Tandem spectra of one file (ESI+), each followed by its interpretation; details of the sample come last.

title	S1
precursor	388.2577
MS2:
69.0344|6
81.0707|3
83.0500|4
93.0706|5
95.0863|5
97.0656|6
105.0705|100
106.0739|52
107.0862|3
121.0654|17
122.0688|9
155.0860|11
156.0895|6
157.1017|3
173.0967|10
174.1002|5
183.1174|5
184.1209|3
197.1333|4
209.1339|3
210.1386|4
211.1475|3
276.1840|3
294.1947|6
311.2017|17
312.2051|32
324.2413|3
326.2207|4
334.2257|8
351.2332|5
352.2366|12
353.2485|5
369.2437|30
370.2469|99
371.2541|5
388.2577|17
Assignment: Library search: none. No formula scored well. Mass differences fit H2O to 370.2469, 2 H2O to 352.2366. Small ions: 155.0860 C12H11+, 121.0654 C8H9O+, 105.0705 C8H9+, 97.0656 C6H9O+, 93.0706 C7H9+, 69.0344 C4H5O+. Retention time: 923 s.

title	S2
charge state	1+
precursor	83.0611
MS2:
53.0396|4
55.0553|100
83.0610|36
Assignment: Ion C4H7N2+, likely [M+H]+ of C4H6N2; structure open. Retention time: 928 s.

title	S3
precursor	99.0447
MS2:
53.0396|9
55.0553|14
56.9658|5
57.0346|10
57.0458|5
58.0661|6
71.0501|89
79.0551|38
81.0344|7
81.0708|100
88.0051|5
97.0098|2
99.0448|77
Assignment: Ion formula probably C5H7O2+. Retention time: 916 s.

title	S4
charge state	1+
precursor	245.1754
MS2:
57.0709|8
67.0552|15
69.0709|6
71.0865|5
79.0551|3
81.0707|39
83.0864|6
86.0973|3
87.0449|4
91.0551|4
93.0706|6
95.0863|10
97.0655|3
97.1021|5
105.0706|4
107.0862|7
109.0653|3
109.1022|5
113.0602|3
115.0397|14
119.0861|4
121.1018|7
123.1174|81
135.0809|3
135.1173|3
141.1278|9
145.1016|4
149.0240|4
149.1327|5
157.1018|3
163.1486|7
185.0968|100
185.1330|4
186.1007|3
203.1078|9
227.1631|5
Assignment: Ion C13H25O4+, likely [M+H]+ of C13H24O4; structure open. (p = 0.84). Retention time: 923 s.
Fragment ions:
- 163.1486: C12H19+ (loss of CH6O4)
- 149.1327: C11H17+ (loss of C2H8O4)
- 141.1278: C9H17O+ (loss of C4H8O3)
- 123.1174: C9H15+ (loss of C4H10O4)
- 121.1018: C9H13+ (loss of C4H12O4)
- 115.0397: C5H7O3+ (loss of C8H18O)
- 109.1022: C8H13+ (loss of C5H12O4)
- 107.0862: C8H11+ (loss of C5H14O4)
- 97.1021: C7H13+ (loss of C6H12O4)
- 95.0863: C7H11+ (loss of C6H14O4)
- 93.0706: C7H9+ (loss of C6H16O4)
- 87.0449: C4H7O2+ (loss of C9H18O2)
- 83.0864: C6H11+ (loss of C7H14O4)
- 81.0707: C6H9+ (loss of C7H16O4)
- 71.0865: C5H11+ (loss of C8H14O4)
- 69.0709: C5H9+ (loss of C8H16O4)
- 67.0552: C5H7+ (loss of C8H18O4)
- 57.0709: C4H9+ (loss of C9H16O4)

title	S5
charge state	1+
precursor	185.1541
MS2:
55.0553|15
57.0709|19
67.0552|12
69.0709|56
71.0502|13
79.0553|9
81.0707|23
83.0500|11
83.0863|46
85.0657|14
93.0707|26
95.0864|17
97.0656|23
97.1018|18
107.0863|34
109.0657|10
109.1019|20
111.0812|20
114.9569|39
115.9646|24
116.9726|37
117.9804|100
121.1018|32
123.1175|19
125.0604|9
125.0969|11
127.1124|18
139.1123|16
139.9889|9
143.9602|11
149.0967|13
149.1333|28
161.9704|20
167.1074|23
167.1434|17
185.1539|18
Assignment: Ion C11H21O2+, likely [M+H]+ of C11H20O2; structure open. (p = 0.95). Retention time: 924 s.
Fragment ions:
- 185.1539: C11H21O2+ (precursor)
- 167.1434: C11H19O+ (loss of H2O)
- 149.1333: C11H17+ (loss of 2 H2O)
- 139.1123: C9H15O+ (loss of C2H6O)
- 127.1124: C8H15O+ (loss of C3H6O)
- 125.0969: C8H13O+ (loss of C3H8O)
- 123.1175: C9H15+ (loss of C2H6O2)
- 121.1018: C9H13+ (loss of C2H8O2)
- 111.0812: C7H11O+ (loss of C4H10O)
- 109.1019: C8H13+ (loss of C3H8O2)
- 107.0863: C8H11+ (loss of C3H10O2)
- 97.1018: C7H13+ (loss of C4H8O2)
- 97.0656: C6H9O+ (loss of C5H12O)
- 95.0864: C7H11+ (loss of C4H10O2)
- 93.0707: C7H9+ (loss of C4H12O2)
- 85.0657: C5H9O+ (loss of C6H12O)
- 83.0863: C6H11+ (loss of C5H10O2)
- 83.0500: C5H7O+ (loss of C6H14O)
- 81.0707: C6H9+ (loss of C5H12O2)
- 79.0553: C6H7+ (loss of C5H14O2)
- 71.0502: C4H7O+ (loss of C7H14O)
- 69.0709: C5H9+ (loss of C6H12O2)
- 67.0552: C5H7+ (loss of C6H14O2)
- 57.0709: C4H9+ (loss of C7H12O2)
- 55.0553: C4H7+ (loss of C7H14O2)

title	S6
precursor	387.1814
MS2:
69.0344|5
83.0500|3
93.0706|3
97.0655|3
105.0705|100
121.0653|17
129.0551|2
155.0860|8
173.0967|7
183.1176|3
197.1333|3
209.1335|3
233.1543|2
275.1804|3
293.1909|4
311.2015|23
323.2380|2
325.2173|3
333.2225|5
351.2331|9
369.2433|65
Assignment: Tentatively Cc1ccc(C2OC3COC(c4ccc(C)cc4)OC3C(C(O)CO)O2)cc1 or a related isomer (C22H26O6, [M+H]+). (p = 0.50). Retention time: 923 s.
Structure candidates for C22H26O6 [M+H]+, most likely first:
- Cc1ccc(C2OC3COC(c4ccc(C)cc4)OC3C(C(O)CO)O2)cc1 0.38
- Cc1ccc(C2OCC(C(O)C(O)C3COC(c4ccc(C)cc4)O3)O2)cc1 0.04
- Cc1ccc(C2OCC(C3OC(c4ccc(C)cc4)OC3C(O)CO)O2)cc1 0.04
- something else 0.54
Fragment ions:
- 173.0967: C12H13O+
- 155.0860: C12H11+
- 121.0653: C8H9O+
- 105.0705: C8H9+
- 69.0344: C4H5O+

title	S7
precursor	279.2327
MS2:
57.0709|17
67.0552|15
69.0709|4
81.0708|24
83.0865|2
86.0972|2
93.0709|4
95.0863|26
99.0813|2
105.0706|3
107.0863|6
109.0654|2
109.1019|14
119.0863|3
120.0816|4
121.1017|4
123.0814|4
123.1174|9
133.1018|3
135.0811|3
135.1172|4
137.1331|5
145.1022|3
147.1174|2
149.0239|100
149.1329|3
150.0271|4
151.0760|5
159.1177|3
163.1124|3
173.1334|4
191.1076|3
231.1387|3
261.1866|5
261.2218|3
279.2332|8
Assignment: Composition C18H31O2+; not identified further. Much of the strong signal is not assigned to this ion. Retention time: 923 s.

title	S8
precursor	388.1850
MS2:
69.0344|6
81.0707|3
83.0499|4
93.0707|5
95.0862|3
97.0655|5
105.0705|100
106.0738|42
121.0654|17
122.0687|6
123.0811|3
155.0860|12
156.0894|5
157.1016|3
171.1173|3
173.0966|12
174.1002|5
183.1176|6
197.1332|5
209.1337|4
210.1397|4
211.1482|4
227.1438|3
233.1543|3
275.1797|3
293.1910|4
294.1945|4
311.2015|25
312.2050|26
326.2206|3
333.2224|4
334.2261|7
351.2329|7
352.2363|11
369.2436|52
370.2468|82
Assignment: Ion formula probably C22H27O6+. The selected precursor is its M+1 isotope peak. Retention time: 923 s.

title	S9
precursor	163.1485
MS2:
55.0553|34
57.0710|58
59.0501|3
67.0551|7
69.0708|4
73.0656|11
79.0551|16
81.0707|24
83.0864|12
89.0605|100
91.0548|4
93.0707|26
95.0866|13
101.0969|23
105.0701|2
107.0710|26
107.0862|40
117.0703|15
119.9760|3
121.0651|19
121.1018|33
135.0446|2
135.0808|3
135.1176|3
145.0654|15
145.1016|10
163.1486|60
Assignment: Composition C12H19+; not identified further. Possibly formed in the source. (p = 0.96). Retention time: 922 s.
Fragment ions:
- 163.1486: C12H19+ (precursor)
- 121.1018: C9H13+ (loss of C3H6)
- 107.0862: C8H11+ (loss of C4H8)
- 95.0866: C7H11+ (loss of C5H8)
- 93.0707: C7H9+ (loss of C5H10)
- 83.0864: C6H11+ (loss of C6H8)
- 81.0707: C6H9+ (loss of C6H10)
- 79.0551: C6H7+ (loss of C6H12)
- 67.0551: C5H7+ (loss of C7H12)
- 57.0710: C4H9+ (loss of C8H10)
- 55.0553: C4H7+ (loss of C8H12)

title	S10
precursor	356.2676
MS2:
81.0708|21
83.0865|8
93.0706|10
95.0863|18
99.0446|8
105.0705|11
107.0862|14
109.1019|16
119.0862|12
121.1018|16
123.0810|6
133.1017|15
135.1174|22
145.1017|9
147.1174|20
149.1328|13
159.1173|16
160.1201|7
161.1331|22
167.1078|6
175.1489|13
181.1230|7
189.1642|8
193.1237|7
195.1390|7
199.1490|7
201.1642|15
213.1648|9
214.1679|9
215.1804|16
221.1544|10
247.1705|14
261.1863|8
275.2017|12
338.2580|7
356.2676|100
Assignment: Composition C24H35O2+; not identified further. Likely class: Steroids and steroid derivatives. The selected precursor is its M+1 isotope peak. (p = 0.92). Retention time: 928 s.

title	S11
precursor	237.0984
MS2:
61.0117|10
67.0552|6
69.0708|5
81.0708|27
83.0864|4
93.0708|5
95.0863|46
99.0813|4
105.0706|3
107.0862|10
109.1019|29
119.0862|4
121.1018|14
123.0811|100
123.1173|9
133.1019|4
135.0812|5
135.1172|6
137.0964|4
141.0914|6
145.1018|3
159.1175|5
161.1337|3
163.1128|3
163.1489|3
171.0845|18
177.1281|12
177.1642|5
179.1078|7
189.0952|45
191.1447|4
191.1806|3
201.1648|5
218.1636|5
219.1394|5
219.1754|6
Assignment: Ion C10H21O2S2+, likely [M+H]+ of C10H20O2S2; structure open. (p = 0.77). Retention time: 918 s.
Structure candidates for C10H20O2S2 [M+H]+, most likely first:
- 6,8-bis(methylsulfanyl)octanoic acid, CSCCC(CCCCC(=O)O)SC 0.18
- CSC(CCCCCCC(=O)O)SC (in silico) 0.04
- something else 0.78
Fragment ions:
- 189.0952: C9H17O2S+ (loss of CH4S)
- 171.0845: C9H15OS+ (loss of CH6OS)
- 141.0914: C8H13O2+ (loss of C2H8S2)
- 137.0964: C9H13O+ (loss of CH8OS2)
- 135.1172: C10H15+ (loss of H6O2S2)
- 123.1173: C9H15+ (loss of CH6O2S2)
- 123.0811: C8H11O+ (loss of C2H10OS2)
- 121.1018: C9H13+ (loss of CH8O2S2)
- 109.1019: C8H13+ (loss of C2H8O2S2)
- 107.0862: C8H11+ (loss of C2H10O2S2)
- 95.0863: C7H11+ (loss of C3H10O2S2)
- 93.0708: C7H9+ (loss of C3H12O2S2)
- 83.0864: C6H11+ (loss of C4H10O2S2)
- 81.0708: C6H9+ (loss of C4H12O2S2)
- 69.0708: C5H9+ (loss of C5H12O2S2)
- 67.0552: C5H7+ (loss of C5H14O2S2)
- 61.0117: C2H5S+ (loss of C8H16O2S)

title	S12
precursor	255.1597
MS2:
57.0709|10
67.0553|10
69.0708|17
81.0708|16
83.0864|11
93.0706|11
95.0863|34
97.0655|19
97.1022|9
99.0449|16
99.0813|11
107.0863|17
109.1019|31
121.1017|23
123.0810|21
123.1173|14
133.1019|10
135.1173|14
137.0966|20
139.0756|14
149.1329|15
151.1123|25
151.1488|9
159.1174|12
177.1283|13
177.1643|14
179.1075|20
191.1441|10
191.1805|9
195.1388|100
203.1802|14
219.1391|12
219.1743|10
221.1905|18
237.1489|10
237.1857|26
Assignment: Ion C14H23O4+, likely [M+H]+ of C14H22O4; structure open. (p = 0.84). Retention time: 919 s.
Fragment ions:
- 237.1489: C14H21O3+ (loss of H2O)
- 219.1391: C14H19O2+ (loss of 2 H2O)
- 195.1388: C12H19O2+ (loss of C2H4O2)
- 191.1441: C13H19O+ (loss of CH2O2 + H2O)
- 179.1075: C11H15O2+ (loss of C3H8O2)
- 177.1643: C13H21+ (loss of CH2O4)
- 177.1283: C12H17O+ (loss of C2H6O3)
- 159.1174: C12H15+ (loss of C2H8O4)
- 151.1488: C11H19+ (loss of C3H4O4)
- 151.1123: C10H15O+ (loss of C4H8O3)
- 149.1329: C11H17+ (loss of C3H6O4)
- 139.0756: C8H11O2+ (loss of C6H12O2)
- 137.0966: C9H13O+ (loss of C5H10O3)
- 135.1173: C10H15+ (loss of C4H8O4)
- 133.1019: C10H13+ (loss of C4H10O4)
- 123.1173: C9H15+ (loss of C5H8O4)
- 123.0810: C8H11O+ (loss of C6H12O3)
- 121.1017: C9H13+ (loss of C5H10O4)
- 109.1019: C8H13+ (loss of C6H10O4)
- 107.0863: C8H11+ (loss of C6H12O4)
- 99.0813: C6H11O+ (loss of C8H12O3)
- 99.0449: C5H7O2+ (loss of C9H16O2)
- 97.1022: C7H13+ (loss of C7H10O4)
- 97.0655: C6H9O+ (loss of C8H14O3)
- 95.0863: C7H11+ (loss of C7H12O4)
- 93.0706: C7H9+ (loss of C7H14O4)
- 83.0864: C6H11+ (loss of C8H12O4)
- 81.0708: C6H9+ (loss of C8H14O4)
- 69.0708: C5H9+ (loss of C9H14O4)
- 67.0553: C5H7+ (loss of C9H16O4)
- 57.0709: C4H9+ (loss of C10H14O4)

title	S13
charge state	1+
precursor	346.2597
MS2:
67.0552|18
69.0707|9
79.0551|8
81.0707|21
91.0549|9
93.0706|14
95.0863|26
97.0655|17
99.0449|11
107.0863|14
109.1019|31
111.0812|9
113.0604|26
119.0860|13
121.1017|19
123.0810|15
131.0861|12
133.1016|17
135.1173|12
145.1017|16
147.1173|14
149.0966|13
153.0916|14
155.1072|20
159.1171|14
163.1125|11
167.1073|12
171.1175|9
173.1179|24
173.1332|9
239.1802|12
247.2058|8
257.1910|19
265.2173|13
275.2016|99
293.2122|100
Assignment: Tentatively the lipid FA 18:2;O3 (C18H32O5, [M+NH4]+). (p = 0.68). Retention time: 927 s.
Fragment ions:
- 293.2122: C18H29O3+ (loss of 2 H2O + NH3)
- 275.2016: C18H27O2+ (loss of H9NO3)
- 265.2173: C17H29O2+ (loss of CH7NO3)
- 257.1910: C18H25O+ (loss of H11NO4)
- 247.2058: C17H27O+ (loss of CH9NO4)
- 173.1332: C13H17+ (loss of C5H19NO5)
- 173.1179: C9H17O3+ (loss of C9H19NO2)
- 171.1175: C13H15+ (loss of C5H21NO5)
- 167.1073: C10H15O2+ (loss of C8H21NO3)
- 163.1125: C11H15O+ (loss of C7H21NO4)
- 159.1171: C12H15+ (loss of C6H21NO5)
- 155.1072: C9H15O2+ (loss of C9H21NO3)
- 153.0916: C9H13O2+ (loss of C9H23NO3)
- 149.0966: C10H13O+ (loss of C8H23NO4)
- 147.1173: C11H15+ (loss of C7H21NO5)
- 145.1017: C11H13+
- 135.1173: C10H15+
- 133.1016: C10H13+
- 131.0861: C10H11+
- 123.0810: C8H11O+
- 121.1017: C9H13+
- 119.0860: C9H11+
- 113.0604: C6H9O2+
- 111.0812: C7H11O+
- 109.1019: C8H13+
- 107.0863: C8H11+
- 99.0449: C5H7O2+
- 97.0655: C6H9O+
- 95.0863: C7H11+
- 93.0706: C7H9+
- 91.0549: C7H7+
- 81.0707: C6H9+
- 79.0551: C6H7+
- 69.0707: C5H9+
- 67.0552: C5H7+

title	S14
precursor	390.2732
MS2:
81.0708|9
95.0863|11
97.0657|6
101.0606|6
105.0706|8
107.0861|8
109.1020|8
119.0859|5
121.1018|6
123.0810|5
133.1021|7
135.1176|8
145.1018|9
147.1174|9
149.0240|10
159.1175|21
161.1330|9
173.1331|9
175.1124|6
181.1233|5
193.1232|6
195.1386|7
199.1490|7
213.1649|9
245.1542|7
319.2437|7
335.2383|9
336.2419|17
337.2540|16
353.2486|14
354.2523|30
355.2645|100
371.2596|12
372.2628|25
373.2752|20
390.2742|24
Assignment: Composition C24H37O4+; not identified further. The selected precursor is its M+1 isotope peak. Retention time: 917 s.

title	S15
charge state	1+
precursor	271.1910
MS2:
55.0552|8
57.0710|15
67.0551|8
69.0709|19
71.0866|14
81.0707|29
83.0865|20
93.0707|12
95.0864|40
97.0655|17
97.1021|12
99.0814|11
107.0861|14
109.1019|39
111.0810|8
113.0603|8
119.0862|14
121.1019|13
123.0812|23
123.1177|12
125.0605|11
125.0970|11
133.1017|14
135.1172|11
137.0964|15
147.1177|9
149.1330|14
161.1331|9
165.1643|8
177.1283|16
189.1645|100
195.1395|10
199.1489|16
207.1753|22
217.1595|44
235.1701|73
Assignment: Ion C15H27O4+, likely [M+H]+ of C15H26O4; structure open. Likely class: Fatty Acyls. (p = 0.83). Retention time: 928 s.
Fragment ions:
- 235.1701: C15H23O2+ (loss of 2 H2O)
- 217.1595: C15H21O+ (loss of 3 H2O)
- 207.1753: C14H23O+ (loss of CH2O2 + H2O)
- 199.1489: C15H19+ (loss of H8O4)
- 195.1395: C12H19O2+ (loss of C3H8O2)
- 189.1645: C14H21+ (loss of CH6O4)
- 177.1283: C12H17O+ (loss of C3H10O3)
- 165.1643: C12H21+ (loss of C3H6O4)
- 161.1331: C12H17+ (loss of C3H10O4)
- 149.1330: C11H17+ (loss of C4H10O4)
- 147.1177: C11H15+ (loss of C4H12O4)
- 137.0964: C9H13O+ (loss of C6H14O3)
- 135.1172: C10H15+ (loss of C5H12O4)
- 133.1017: C10H13+ (loss of C5H14O4)
- 125.0970: C8H13O+ (loss of C7H14O3)
- 125.0605: C7H9O2+ (loss of C8H18O2)
- 123.1177: C9H15+ (loss of C6H12O4)
- 123.0812: C8H11O+ (loss of C7H16O3)
- 121.1019: C9H13+ (loss of C6H14O4)
- 119.0862: C9H11+ (loss of C6H16O4)
- 113.0603: C6H9O2+ (loss of C9H18O2)
- 111.0810: C7H11O+ (loss of C8H16O3)
- 109.1019: C8H13+ (loss of C7H14O4)
- 107.0861: C8H11+ (loss of C7H16O4)
- 99.0814: C6H11O+ (loss of C9H16O3)
- 97.1021: C7H13+ (loss of C8H14O4)
- 97.0655: C6H9O+ (loss of C9H18O3)
- 95.0864: C7H11+ (loss of C8H16O4)
- 93.0707: C7H9+ (loss of C8H18O4)
- 83.0865: C6H11+ (loss of C9H16O4)
- 81.0707: C6H9+ (loss of C9H18O4)
- 71.0866: C5H11+
- 69.0709: C5H9+
- 67.0551: C5H7+
- 57.0710: C4H9+
- 55.0552: C4H7+

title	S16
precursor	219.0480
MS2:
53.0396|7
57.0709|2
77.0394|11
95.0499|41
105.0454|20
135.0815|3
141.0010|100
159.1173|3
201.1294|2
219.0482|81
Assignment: [M+H]+ of C12H10O2S, probably Diphenylsulfone, O=S(=O)(c1ccccc1)c1ccccc1. Likely class: Benzene and substituted derivatives. (p = 0.73). Retention time: 922 s.
Structure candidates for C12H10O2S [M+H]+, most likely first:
- Diphenylsulfone, O=S(=O)(c1ccccc1)c1ccccc1 0.73
- something else 0.27
Fragment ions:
- 219.0482: C12H11O2S+ (precursor)
- 141.0010: C6H5O2S+ (loss of C6H6)
- 95.0499: C6H7O+ (loss of C6H4OS)
- 77.0394: C6H5+ phenyl
- 53.0396: C4H5+ (loss of C8H6O2S)

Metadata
Organism: Mus musculus
Acquired on: Q-Exactive
Study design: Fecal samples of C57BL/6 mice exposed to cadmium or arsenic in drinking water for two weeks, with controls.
Time: 2 weeks exposure
Method: nanoLC Q-Exactive positive DDA
Medium: drinking water
Material: feces
Strain: C57BL/6
Title: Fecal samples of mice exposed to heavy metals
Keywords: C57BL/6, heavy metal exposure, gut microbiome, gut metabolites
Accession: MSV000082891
